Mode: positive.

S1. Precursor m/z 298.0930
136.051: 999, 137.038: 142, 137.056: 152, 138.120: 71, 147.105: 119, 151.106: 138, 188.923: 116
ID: Best ion formula, uncertain: C14H12N5O3+. Elutes at 2.3 min.
Peaks:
- 136.051 C6H6N3O+

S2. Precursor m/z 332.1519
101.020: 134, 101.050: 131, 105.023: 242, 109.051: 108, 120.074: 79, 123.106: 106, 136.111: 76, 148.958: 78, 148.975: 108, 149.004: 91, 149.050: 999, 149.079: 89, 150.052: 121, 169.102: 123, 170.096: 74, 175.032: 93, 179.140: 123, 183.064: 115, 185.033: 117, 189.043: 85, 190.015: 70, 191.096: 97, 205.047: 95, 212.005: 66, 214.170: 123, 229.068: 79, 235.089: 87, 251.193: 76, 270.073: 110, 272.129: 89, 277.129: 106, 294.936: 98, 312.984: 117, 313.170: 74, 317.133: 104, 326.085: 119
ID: By mass alone: 170.096 C12H12N+, 169.102 C13H13+, 136.111 C9H14N+. Elutes at 5.1 min.

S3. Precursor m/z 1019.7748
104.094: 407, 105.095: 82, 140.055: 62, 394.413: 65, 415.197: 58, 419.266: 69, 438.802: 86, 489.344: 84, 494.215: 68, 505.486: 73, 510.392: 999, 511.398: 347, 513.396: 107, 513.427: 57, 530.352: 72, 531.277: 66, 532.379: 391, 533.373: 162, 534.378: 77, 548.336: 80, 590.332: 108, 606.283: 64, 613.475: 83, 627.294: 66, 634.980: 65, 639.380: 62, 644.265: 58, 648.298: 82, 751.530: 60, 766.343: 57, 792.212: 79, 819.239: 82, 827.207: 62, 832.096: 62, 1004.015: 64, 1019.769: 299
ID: Best ion formula, uncertain: C52H113N2O12P2+. Another ion of the same compound would help confirm this. Elutes at 7.3 min.
Peaks:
- 140.055 C3H10NO5+
- 513.427 C29H57N2O5+
- 1019.769 precursor

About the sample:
Source given for the study: Porites
Instrument: maXis
Run details: method: maXis QTOF
Study: Coral Interface Metabolomics
Repository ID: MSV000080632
